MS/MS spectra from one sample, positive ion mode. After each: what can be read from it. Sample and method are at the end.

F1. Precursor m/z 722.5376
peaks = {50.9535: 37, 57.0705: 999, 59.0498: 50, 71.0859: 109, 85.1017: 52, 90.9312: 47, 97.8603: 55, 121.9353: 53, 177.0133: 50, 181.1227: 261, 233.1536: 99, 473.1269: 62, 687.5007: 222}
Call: Tentative formulas, best first: C45H72NO6+ 0.15. Neutral losses: H2O + NH3 to 687.5007. By mass alone: 85.1017 C6H13+, 71.0859 C5H11+, 57.0705 C4H9+. Retention 376 s.

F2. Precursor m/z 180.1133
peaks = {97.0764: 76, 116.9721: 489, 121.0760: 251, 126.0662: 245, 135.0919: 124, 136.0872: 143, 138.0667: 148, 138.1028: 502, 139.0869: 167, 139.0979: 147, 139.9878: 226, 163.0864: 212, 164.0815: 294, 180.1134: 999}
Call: Best ion formula, uncertain: C9H14N3O+. Confidence 0.81. Retention 358 s.
Peak assignments: 97.0764 C5H9N2+ loss of C4H5NO; 121.0760 C7H9N2+ loss of C2H5NO; 126.0662 C5H8N3O+ loss of C4H6; 135.0919 C8H11N2+ loss of CH3NO; 136.0872 C7H10N3+ loss of C2H4O; 138.0667 C6H8N3O+ loss of C3H6; 138.1028 C7H12N3+ loss of C2H2O; 139.0869 C7H11N2O+ loss of C2H3N; 163.0864 C9H11N2O+ loss of NH3; 164.0815 C8H10N3O+ loss of CH4; 180.1134 C9H14N3O+ precursor

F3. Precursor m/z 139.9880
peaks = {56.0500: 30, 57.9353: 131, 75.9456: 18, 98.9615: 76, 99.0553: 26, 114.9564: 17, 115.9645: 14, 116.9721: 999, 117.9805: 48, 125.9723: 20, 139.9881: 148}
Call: Likely inorganic or metal-containing ion. Confidence 0.80. Retention 389 s.

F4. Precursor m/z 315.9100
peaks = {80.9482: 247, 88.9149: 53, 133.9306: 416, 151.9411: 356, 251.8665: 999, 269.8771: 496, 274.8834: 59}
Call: Likely inorganic or metal-containing ion. Confidence 0.80. Retention 388 s.

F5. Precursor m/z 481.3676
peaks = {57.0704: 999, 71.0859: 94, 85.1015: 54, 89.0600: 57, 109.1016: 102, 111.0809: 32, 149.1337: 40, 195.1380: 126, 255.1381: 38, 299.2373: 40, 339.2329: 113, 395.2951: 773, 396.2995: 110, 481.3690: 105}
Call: C32H49O3+; most likely C32H48O3 as [M+H]+. No structure assigned. Confidence 0.83. Retention 359 s.
Peak assignments: 57.0704 C4H9+; 71.0859 C5H11+; 85.1015 C6H13+; 109.1016 C8H13+; 195.1380 C12H19O2+; 299.2373 C21H31O+; 339.2329 C23H31O2+; 395.2951 C27H39O2+ loss of C5H10O; 481.3690 C32H49O3+ precursor

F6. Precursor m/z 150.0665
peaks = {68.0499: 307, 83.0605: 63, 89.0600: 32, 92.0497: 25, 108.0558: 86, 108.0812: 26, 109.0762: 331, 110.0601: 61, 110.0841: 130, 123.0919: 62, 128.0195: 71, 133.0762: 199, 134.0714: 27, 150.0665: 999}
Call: Best ion formula, uncertain: C7H8N3O+. This spectrum alone may not be enough to confirm it. Retention 359 s.

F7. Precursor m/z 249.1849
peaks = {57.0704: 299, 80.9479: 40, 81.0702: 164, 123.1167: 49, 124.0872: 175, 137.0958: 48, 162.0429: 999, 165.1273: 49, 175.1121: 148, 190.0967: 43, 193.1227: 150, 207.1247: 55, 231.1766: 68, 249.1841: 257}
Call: C16H25O2+; most likely C16H24O2 as [M+H]+. No structure assigned. Retention 369 s.

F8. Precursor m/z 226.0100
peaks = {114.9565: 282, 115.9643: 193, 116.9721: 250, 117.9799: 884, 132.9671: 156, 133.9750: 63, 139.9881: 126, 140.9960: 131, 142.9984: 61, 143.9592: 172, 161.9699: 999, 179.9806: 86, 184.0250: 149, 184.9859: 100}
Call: Likely inorganic or metal-containing ion. Confidence 0.80. Retention 388 s.

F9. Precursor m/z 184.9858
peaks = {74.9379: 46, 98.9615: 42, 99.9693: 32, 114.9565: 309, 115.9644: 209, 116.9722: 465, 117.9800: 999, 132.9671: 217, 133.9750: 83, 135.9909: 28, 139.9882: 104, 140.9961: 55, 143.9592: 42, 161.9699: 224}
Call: Likely inorganic or metal-containing ion. Confidence 0.80. Retention 376 s.

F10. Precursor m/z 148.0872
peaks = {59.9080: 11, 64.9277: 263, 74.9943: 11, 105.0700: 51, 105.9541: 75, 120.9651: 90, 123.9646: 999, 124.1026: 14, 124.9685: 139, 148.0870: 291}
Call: Ion formula C8H10N3+; adduct and structure open. This scan alone may not settle the call. Some main peaks are unassigned, so the spectrum may be mixed. Retention 386 s.

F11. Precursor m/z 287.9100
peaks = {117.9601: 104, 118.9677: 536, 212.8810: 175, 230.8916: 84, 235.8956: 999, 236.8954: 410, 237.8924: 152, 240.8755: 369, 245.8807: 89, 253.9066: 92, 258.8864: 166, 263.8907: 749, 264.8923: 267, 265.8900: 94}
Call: Likely inorganic or metal-containing ion. Confidence 0.80. Retention 380 s.

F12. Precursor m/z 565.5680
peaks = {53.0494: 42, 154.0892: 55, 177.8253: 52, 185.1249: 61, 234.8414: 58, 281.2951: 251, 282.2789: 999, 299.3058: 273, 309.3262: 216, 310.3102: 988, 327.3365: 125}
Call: [M+H]+ of C36H72N2O2; probably N-[2-(hexadecanoylamino)ethyl]octadecanamide, CCCCCCCCCCCCCCCCCC(=O)NCCNC(=O)CCCCCCCCCCCCCCC or a near isomer. Likely class: Fatty Acyls. Confidence 0.73. Retention 374 s.
Candidates for C36H72N2O2 [M+H]+, with the chance of each: N-[2-(hexadecanoylamino)ethyl]octadecanamide, CCCCCCCCCCCCCCCCCC(=O)NCCNC(=O)CCCCCCCCCCCCCCC, p=73%; none of these, p=27%
Peak assignments: 281.2951 C18H37N2+; 282.2789 C18H36NO+; 299.3058 C18H39N2O+; 309.3262 C20H41N2+; 310.3102 C20H40NO+; 327.3365 C20H43N2O+

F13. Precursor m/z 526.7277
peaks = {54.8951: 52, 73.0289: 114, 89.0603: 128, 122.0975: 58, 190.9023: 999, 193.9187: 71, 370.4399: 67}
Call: By mass alone: 122.0975 C8H12N+, 89.0603 C4H9O2+, 73.0289 C3H5O2+. Retention 385 s.

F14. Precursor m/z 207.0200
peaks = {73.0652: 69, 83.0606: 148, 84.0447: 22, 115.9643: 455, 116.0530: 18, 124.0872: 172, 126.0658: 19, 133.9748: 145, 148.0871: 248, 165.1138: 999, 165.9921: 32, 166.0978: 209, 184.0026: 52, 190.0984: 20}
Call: Not annotated. Retention 376 s.

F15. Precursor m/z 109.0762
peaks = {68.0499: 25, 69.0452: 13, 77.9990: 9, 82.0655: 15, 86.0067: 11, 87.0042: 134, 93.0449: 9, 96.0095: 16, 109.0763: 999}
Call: C6H9N2+; most likely C6H8N2 as [M+H]+. No structure assigned. Retention 362 s.

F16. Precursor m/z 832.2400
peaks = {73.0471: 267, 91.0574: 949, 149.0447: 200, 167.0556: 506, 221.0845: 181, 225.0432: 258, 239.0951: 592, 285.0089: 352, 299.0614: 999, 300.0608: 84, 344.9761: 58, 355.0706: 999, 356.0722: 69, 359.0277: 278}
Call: Likely siloxane background ion. Confidence 0.95. Retention 368 s.

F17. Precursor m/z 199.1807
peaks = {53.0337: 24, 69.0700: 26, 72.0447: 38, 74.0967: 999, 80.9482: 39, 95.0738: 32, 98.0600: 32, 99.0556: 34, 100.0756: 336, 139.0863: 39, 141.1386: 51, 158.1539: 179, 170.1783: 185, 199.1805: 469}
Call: C11H23N2O+; most likely C11H22N2O as [M+H]+. No structure assigned. Confidence 0.85. Retention 362 s.
Candidates for C11H22N2O [M+H]+, with the chance of each: 3-cyclohexyl-1,1-diethylurea, CCN(CC)C(=O)NC1CCCCC1, p=36%; none of these, p=64%
Peak assignments: 74.0967 C4H12N+; 100.0756 C5H10NO+ loss of C6H13N; 141.1386 C8H17N2+ loss of C3H6O; 158.1539 C9H20NO+ loss of C2H3N; 199.1805 C11H23N2O+ precursor

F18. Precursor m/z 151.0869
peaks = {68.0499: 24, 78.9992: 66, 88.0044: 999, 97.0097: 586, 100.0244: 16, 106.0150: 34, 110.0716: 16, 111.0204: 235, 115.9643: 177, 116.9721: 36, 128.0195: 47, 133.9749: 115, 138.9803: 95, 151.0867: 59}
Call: Best ion formula, uncertain: C8H11N2O+. Some main peaks are unassigned, so the spectrum may be mixed. Retention 383 s.

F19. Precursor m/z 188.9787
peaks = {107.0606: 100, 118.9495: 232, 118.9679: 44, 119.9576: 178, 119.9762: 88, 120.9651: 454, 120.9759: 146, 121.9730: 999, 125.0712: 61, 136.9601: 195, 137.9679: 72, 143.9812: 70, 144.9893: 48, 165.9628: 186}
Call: Likely inorganic or metal-containing ion. Confidence 0.80. Retention 388 s.

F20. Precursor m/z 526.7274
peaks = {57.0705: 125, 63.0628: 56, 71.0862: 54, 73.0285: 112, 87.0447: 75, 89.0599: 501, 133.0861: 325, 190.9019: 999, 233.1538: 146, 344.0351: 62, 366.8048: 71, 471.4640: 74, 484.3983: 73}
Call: By mass alone: 89.0599 C4H9O2+, 87.0447 C4H7O2+, 73.0285 C3H5O2+, 71.0862 C5H11+, 57.0705 C4H9+. Possible markers: 89.0599 (polyethylene glycol unit). Retention 363 s.

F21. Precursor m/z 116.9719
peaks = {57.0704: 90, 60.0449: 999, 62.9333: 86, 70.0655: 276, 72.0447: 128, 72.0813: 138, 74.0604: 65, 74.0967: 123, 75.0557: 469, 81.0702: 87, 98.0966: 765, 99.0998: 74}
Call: Unknown. Retention 390 s.

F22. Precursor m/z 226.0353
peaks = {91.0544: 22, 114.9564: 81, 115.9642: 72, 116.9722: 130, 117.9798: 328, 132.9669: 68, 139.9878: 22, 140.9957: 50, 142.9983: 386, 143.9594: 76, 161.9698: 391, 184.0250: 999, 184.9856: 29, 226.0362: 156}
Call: Likely inorganic or metal-containing ion. This scan alone may not settle the call. Confidence 0.78. Retention 369 s.

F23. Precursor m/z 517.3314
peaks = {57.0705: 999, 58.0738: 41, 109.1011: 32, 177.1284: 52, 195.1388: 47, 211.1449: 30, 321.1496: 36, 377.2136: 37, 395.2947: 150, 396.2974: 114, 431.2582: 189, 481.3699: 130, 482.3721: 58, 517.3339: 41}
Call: Best ion formula, uncertain: C34H45O4+. Confidence 0.63. Retention 361 s.
Peak assignments: 57.0705 C4H9+; 177.1284 C12H17O+; 195.1388 C12H19O2+; 395.2947 C27H39O2+; 431.2582 C29H35O3+ loss of C5H10O; 517.3339 C34H45O4+ precursor

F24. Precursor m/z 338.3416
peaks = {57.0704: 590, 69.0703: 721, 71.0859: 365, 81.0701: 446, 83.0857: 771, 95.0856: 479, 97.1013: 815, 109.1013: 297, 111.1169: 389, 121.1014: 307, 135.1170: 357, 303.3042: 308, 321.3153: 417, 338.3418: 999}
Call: C22H44NO+; most likely C22H43NO as [M+H]+. No structure assigned. Likely class: Fatty Acyls. Confidence 0.95. Retention 366 s.
Peak assignments: 57.0704 C4H9+; 69.0703 C5H9+; 71.0859 C5H11+; 81.0701 C6H9+; 83.0857 C6H11+; 95.0856 C7H11+; 97.1013 C7H13+; 109.1013 C8H13+; 111.1169 C8H15+; 121.1014 C9H13+; 135.1170 C10H15+; 303.3042 C22H39+ loss of H2O + NH3; 321.3153 C22H41O+ loss of NH3; 338.3418 C22H44NO+ precursor

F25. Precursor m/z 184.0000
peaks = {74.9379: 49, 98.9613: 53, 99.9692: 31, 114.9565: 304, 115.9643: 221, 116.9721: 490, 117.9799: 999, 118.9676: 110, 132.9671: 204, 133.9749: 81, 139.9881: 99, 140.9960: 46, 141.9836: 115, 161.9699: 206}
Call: Likely inorganic or metal-containing ion. Confidence 0.80. Retention 381 s.

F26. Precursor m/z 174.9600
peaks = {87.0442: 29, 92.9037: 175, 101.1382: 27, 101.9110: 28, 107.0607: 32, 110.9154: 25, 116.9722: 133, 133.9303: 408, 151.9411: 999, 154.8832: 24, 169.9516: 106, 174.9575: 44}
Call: Likely inorganic or metal-containing ion. Confidence 0.80. Retention 379 s.

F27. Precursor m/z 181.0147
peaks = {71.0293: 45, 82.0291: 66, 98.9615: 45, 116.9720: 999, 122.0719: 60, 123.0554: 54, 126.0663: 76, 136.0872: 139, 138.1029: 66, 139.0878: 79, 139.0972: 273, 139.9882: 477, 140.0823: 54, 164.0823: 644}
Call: Likely inorganic or metal-containing ion. This scan alone may not settle the call. Confidence 0.78. Retention 371 s.

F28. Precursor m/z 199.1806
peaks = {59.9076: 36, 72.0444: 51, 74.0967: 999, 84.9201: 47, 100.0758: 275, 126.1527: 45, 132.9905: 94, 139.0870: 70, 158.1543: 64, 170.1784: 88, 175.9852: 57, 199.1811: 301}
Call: C11H23N2O+; most likely C11H22N2O as [M+H]+. No structure assigned. Confidence 0.83. Retention 385 s.
Candidates for C11H22N2O [M+H]+, with the chance of each: 3-cyclohexyl-1,1-diethylurea, CCN(CC)C(=O)NC1CCCCC1, p=36%; none of these, p=64%
Peak assignments: 72.0444 C3H6NO+; 74.0967 C4H12N+; 100.0758 C5H10NO+ loss of C6H13N; 158.1543 C9H20NO+ loss of C2H3N; 199.1811 C11H23N2O+ precursor

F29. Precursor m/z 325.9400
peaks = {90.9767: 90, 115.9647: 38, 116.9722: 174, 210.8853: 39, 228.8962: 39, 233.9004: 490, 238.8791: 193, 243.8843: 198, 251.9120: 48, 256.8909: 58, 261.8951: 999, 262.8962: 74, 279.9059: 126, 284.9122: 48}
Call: Likely inorganic or metal-containing ion. Confidence 0.80. Retention 387 s.

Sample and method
Source given for the study: environmental samples
Mass spectrometer: Q Exactive
Preparation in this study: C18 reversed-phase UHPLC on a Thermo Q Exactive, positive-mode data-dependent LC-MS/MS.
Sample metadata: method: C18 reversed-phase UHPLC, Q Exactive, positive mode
Project: EMP 500 Metabolomics
